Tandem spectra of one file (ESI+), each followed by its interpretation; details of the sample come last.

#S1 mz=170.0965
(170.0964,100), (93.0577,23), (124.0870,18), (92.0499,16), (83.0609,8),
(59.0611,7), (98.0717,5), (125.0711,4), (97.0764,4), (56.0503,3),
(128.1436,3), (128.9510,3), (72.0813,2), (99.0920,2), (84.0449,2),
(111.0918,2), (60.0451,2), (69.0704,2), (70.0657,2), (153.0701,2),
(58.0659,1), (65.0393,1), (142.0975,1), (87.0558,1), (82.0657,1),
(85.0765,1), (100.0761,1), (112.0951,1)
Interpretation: Ion formula C12H12N+; adduct and structure open. Retention 659 s.

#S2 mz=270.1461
(270.1472,100) C13H16N7+ (precursor), (229.2350,23), (187.0977,21) C10H11N4+ (loss of C3H5N3), (57.0705,18) C4H9+, (229.1201,17) C11H13N6+ (loss of C2H3N),
(147.0659,16), (188.0939,16) C9H10N5+ (loss of C4H6N2), (202.1091,15) C10H12N5+ (loss of C3H4N2), (110.0713,14) C5H8N3+, (120.0557,14) C6H6N3+,
(95.0603,13) C5H7N2+, (151.0978,13) C7H11N4+, (228.1229,12), (253.1195,11) C13H13N6+ (loss of NH3), (122.0712,11) C6H8N3+,
(83.0498,10), (71.0863,10) C5H11+, (154.9670,9), (184.9998,9)
Interpretation: Ion formula probably C13H16N7+. A better scan would help confirm this. Retention 661 s.

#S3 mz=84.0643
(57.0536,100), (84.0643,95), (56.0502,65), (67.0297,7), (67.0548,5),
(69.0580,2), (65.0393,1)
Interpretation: Precursor loses HCN to 57.0536. Formula: undetermined. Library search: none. Retention 662 s.

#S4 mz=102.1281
(102.1281,100) C6H16N+ (precursor), (74.0970,20) C4H12N+ (loss of C2H4), (58.0658,13) C3H8N+ (loss of C3H8), (56.0502,5), (59.0737,4),
(72.0814,4) C4H10N+ (loss of C2H6), (87.0683,3), (59.0611,3), (60.0645,3), (57.0706,2) C4H9+ (loss of C2H7N),
(85.0289,2), (60.0451,1), (84.0812,1), (74.0606,1), (60.0581,1),
(84.0448,1)
Interpretation: Tentatively Triethylamine, CCN(CC)CC (C6H15N, [M+H]+). Class: Organonitrogen compounds. Retention 664 s.
Possible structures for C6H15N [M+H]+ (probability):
- Triethylamine, CCN(CC)CC (58%)
- N,N-dimethylbutylamine, CCCCN(C)C (4%)
- hexylamine, CCCCCCN (3%)
- other (35%)

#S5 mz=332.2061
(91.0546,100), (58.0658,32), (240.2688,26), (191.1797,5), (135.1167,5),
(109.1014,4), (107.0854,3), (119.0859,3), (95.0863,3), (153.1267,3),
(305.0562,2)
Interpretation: Formula candidates: C16H30NO6+ (77% of fragment height). Under C16H30NO6+: main product ions: 191.1797 C14H23+, 135.1167 C10H15+, 109.1014 C8H13+, 91.0546 C7H7+, 58.0658 C3H8N+. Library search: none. Retention 665 s.

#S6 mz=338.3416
(338.3413,100) C22H44NO+ (precursor), (69.0705,39) C5H9+, (83.0860,37) C6H11+, (57.0706,31) C4H9+, (97.1015,27) C7H13+,
(321.3159,26) C22H41O+ (loss of NH3), (55.0550,22) C4H7+, (303.3042,19) C22H39+ (loss of H2O + NH3), (81.0703,19) C6H9+, (95.0858,17) C7H11+,
(109.1016,15) C8H13+, (71.0862,14) C5H11+, (67.0549,12) C5H7+, (93.0704,11) C7H9+, (111.1169,10) C8H15+,
(135.1166,10) C10H15+, (121.1015,10) C9H13+, (85.1016,8) C6H13+, (111.0804,8) C7H11O+, (107.0855,8) C8H11+,
(149.1322,8) C11H17+, (114.0915,8) C6H12NO+, (100.0760,7) C5H10NO+, (97.0650,4) C6H9O+, (86.0604,4) C4H8NO+,
(79.0546,3) C6H7+, (72.0449,3) C3H6NO+, (72.0815,3) C4H10N+
Interpretation: Ion C22H44NO+, likely [M+H]+ of C22H43NO; structure open. Retention 668 s.

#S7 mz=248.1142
(161.0822,100) C8H9N4+ (loss of C3H5NO2), (137.0823,70) C6H9N4+, (179.0927,62) C8H11N4O+ (loss of C3H3NO), (95.0608,29) C5H7N2+, (220.1192,21) C10H14N5O+ (loss of CO),
(124.0872,18) C6H10N3+, (207.0875,17) C9H11N4O2+ (loss of C2H3N), (202.1089,12) C10H12N5+ (loss of CH2O2), (125.0904,12), (68.0502,11) C4H6N+,
(120.0560,6) C6H6N3+, (165.0763,5), (122.0714,5) C6H8N3+, (93.0450,5) C5H5N2+, (81.0456,5) C4H5N2+,
(110.0716,5) C5H8N3+, (97.0763,5) C5H9N2+, (121.0638,4), (134.0709,3), (111.0548,3),
(248.1154,3) C11H14N5O2+ (precursor), (212.0533,3), (59.0611,3), (189.1135,3), (123.0920,3),
(108.0560,3), (176.0924,3), (112.0880,2)
Interpretation: Ion formula probably C11H14N5O2+. Retention 668 s.

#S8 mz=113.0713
(83.0609,100) C4H7N2+ (loss of CH2O), (96.0812,20), (70.0657,18) C4H8N+ (loss of HNCO), (54.0346,17) C3H4N+ (loss of C2H5NO), (113.0713,12) C5H9N2O+ (precursor),
(60.0451,6) C2H6NO+ (loss of C3H3N), (95.0607,5) C5H7N2+ (loss of H2O), (58.0658,4) C3H8N+ (loss of C2HNO), (72.0813,4), (71.0611,3),
(69.0341,3), (86.0606,3), (56.0502,3), (72.0450,3), (68.0502,3),
(70.0294,2), (59.0611,2), (81.0579,2), (85.0766,2), (96.0084,1),
(82.0656,1), (55.0549,1), (71.0691,1), (86.0797,1), (72.0643,1)
Interpretation: Ion C5H9N2O+, likely [M+H]+ of C5H8N2O; structure open. Retention 668 s.

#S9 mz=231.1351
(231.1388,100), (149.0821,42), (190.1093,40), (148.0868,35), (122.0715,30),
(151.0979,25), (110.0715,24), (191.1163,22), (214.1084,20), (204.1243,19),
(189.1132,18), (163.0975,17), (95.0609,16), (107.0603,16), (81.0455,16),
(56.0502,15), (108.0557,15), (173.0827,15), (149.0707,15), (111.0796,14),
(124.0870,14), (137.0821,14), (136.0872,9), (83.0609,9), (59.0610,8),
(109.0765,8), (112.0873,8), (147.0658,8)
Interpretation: Precursor loses NH3 to 214.1084, HCN to 204.1243. Formula candidates: C11H15N6+ (95% of fragment height). Under C11H15N6+: fragment formulas: 214.1084 C11H12N5+, 204.1243 C10H14N5+, 190.1093 C9H12N5+, 189.1132 C10H13N4+, 173.0827 C9H9N4+, 163.0975 C8H11N4+, 151.0979 C7H11N4+, 149.0821 C7H9N4+, 148.0868 C8H10N3+, 137.0821 C6H9N4+, 136.0872 C7H10N3+, 124.0870 C6H10N3+, 122.0715 C6H8N3+, 112.0873 C5H10N3+, 110.0715 C5H8N3+, 109.0765 C6H9N2+, 108.0557 C5H6N3+, 107.0603 C6H7N2+, 95.0609 C5H7N2+, 83.0609 C4H7N2+, 81.0455 C4H5N2+, 59.0610 C2H7N2+, 56.0502 C3H6N+. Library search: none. Retention 669 s.

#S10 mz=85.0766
(85.0765,100) C4H9N2+ (precursor), (68.0501,28) C4H6N+ (loss of NH3), (58.0659,19) C3H8N+ (loss of HCN), (57.0455,2) C2H5N2+ (loss of C2H4), (56.0502,2) C3H6N+ (loss of CH3N),
(70.9367,1), (54.0344,1)
Interpretation: Ion C4H9N2+, likely [M+H]+ of C4H8N2; structure open. Retention 670 s.
Possible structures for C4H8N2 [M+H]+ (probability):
- 4-aminobutanenitrile, N#CCCCN (11%)
- 2-methylpropane-1,3-diimine, CC(C=N)C=N (4%)
- other (85%)

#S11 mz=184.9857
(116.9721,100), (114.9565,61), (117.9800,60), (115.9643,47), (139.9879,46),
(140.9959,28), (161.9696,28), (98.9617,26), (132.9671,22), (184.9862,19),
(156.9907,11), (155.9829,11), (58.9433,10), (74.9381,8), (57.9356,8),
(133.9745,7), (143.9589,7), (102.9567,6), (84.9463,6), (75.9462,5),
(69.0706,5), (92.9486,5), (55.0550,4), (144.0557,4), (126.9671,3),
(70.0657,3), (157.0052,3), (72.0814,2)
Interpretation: Likely inorganic or metal-containing ion. Retention 673 s.

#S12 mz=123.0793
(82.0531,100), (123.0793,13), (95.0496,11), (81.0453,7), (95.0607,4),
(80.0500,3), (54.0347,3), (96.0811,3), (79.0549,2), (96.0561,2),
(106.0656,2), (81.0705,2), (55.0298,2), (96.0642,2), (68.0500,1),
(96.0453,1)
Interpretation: Fragments with one fitting formula: 95.0496 C6H7O+, 81.0453 C4H5N2+. Formula: undetermined. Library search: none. Retention 674 s.

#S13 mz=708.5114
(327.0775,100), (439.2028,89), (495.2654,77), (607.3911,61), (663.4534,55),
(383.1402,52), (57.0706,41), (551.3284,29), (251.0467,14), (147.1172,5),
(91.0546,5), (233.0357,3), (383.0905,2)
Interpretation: Precursor loses C2H7N to 663.4534. Fragments with one fitting formula: 147.1172 C11H15+, 91.0546 C7H7+, 57.0706 C4H9+. Formula: undetermined. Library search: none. Retention 674 s.

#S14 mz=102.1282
(102.1281,100) C6H16N+ (precursor), (74.0970,20) C4H12N+ (loss of C2H4), (58.0659,13) C3H8N+ (loss of C3H8), (56.0502,5), (59.0737,4),
(72.0814,4) C4H10N+ (loss of C2H6), (87.0683,3), (57.0706,3) C4H9+ (loss of C2H7N), (59.0611,3), (60.0645,3),
(60.0451,2), (85.0290,1), (74.0606,1), (60.0587,1), (84.0810,1),
(84.0449,1)
Interpretation: Tentatively Triethylamine, CCN(CC)CC (C6H15N, [M+H]+). Class: Organonitrogen compounds. Retention 675 s.
Possible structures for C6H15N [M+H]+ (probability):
- Triethylamine, CCN(CC)CC (58%)
- N,N-dimethylbutylamine, CCCCN(C)C (4%)
- hexylamine, CCCCCCN (3%)
- other (35%)

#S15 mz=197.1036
(113.0825,100) C4H9N4+ (loss of C4H4O2), (151.0979,85) C7H11N4+ (loss of CH2O2), (110.0716,79) C5H8N3+ (loss of C3H5NO2), (155.0926,59) C6H11N4O+ (loss of C2H2O), (179.0929,57) C8H11N4O+ (loss of H2O),
(137.0823,56) C6H9N4+ (loss of C2H4O2), (197.1035,46) C8H13N4O2+ (precursor), (95.0608,20) C5H7N2+, (96.0562,20) C4H6N3+, (70.0657,17) C4H8N+,
(126.0662,16) C5H8N3O+ (loss of C3H5NO), (69.0454,15) C3H5N2+, (95.0859,14), (57.0706,14) C4H9+, (83.0609,13) C4H7N2+,
(71.0610,13) C3H7N2+, (56.0502,13) C3H6N+, (68.0500,12) C4H6N+, (85.0765,12) C4H9N2+, (81.0705,12) C6H9+,
(124.0869,11) C6H10N3+ (loss of C2H3NO2), (97.0763,11) C5H9N2+, (112.0871,11) C5H10N3+ (loss of C3H3NO2), (111.0916,10) C6H11N2+ (loss of C2H2N2O2), (59.0611,6) C2H7N2+,
(85.0651,6) C5H9O+, (134.0712,6) C7H8N3+ (loss of CH5NO2), (138.1029,6) C7H12N3+ (loss of CHNO2)
Interpretation: Ion formula probably C8H13N4O2+. Retention 675 s.

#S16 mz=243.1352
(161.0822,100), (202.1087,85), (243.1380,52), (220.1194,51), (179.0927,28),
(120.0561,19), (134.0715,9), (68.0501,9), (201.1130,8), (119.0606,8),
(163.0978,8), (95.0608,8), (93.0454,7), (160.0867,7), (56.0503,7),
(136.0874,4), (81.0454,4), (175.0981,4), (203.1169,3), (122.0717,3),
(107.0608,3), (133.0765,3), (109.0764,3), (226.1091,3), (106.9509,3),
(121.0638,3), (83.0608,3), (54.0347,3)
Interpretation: Fragments with one fitting formula: 160.0867 C9H10N3+, 134.0715 C7H8N3+, 120.0561 C6H6N3+, 95.0608 C5H7N2+, 93.0454 C5H5N2+, 68.0501 C4H6N+, 56.0503 C3H6N+. Formula: undetermined. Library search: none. Retention 676 s.

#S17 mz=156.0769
(110.0716,100) C5H8N3+ (loss of CH2O2), (69.0454,94) C3H5N2+ (loss of C3H5NO2), (156.0768,71) C6H10N3O2+ (precursor), (98.0479,55), (139.0741,40) C6H9N3O+•,
(98.0968,29), (97.0764,18) C5H9N2+ (loss of CHNO2), (139.1230,15), (114.0665,14) C4H8N3O+ (loss of C2H2O), (58.0659,14) C3H8N+ (loss of C3H2N2O2),
(111.0921,12), (72.0813,12) C4H10N+ (loss of C2N2O2), (113.1076,12), (56.0503,12) C3H6N+, (112.0873,11) C5H10N3+ (loss of CO2),
(70.0658,11) C4H8N+ (loss of C2H2N2O2), (85.0766,9) C4H9N2+ (loss of C2HNO2), (141.0531,9), (85.0403,8) C3H5N2O+ (loss of C3H5NO), (84.0815,7) C5H10N+ (loss of CN2O2),
(68.0501,7) C4H6N+ (loss of C2H4N2O2), (115.1061,7), (59.0609,6) C2H7N2+ (loss of C4H3NO2), (83.0606,6) C4H7N2+ (loss of C2H3NO2), (138.0656,5) C6H8N3O+ (loss of H2O),
(139.1059,5), (71.0607,5) C3H7N2+ (loss of C3H3NO2), (96.0809,5)
Interpretation: Ion C6H10N3O2+, likely [M+H]+ of C6H9N3O2; structure open. Retention 676 s.
Possible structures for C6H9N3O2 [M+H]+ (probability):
- histidine, NC(Cc1c[nH]cn1)C(=O)O (13%)
- 3-(1-Pyrazolyl)-alanine, NC(Cn1cccn1)C(=O)O (7%)
- 2-(pyrazol-1-ylamino)propanoic acid, CC(Nn1cccn1)C(=O)O (7%)
- other (73%)

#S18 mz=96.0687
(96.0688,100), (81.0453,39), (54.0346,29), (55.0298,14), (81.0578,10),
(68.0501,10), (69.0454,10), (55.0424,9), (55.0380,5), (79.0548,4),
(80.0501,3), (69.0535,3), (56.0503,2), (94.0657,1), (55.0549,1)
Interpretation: Fragments with one fitting formula: 81.0453 C4H5N2+, 80.0501 C5H6N+, 69.0454 C3H5N2+, 68.0501 C4H6N+, 56.0503 C3H6N+, 55.0298 C2H3N2+, 54.0346 C3H4N+. Formula: undetermined. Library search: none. Retention 676 s.

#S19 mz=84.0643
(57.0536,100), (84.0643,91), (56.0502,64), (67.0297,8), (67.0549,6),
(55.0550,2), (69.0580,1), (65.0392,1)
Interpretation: Precursor loses HCN to 57.0536. Formula: undetermined. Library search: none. Retention 677 s.

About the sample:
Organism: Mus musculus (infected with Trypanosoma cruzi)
Mass spectrometer: Q Exactive
Treatment: benznidazole
Extract: methanol (100%)
Latitude and longitude as deposited: 35.19 N, 97.44 W
Health: acute Chagas disease
Method: polar C18, positive mode, Q Exactive
Material: blood plasma
Study: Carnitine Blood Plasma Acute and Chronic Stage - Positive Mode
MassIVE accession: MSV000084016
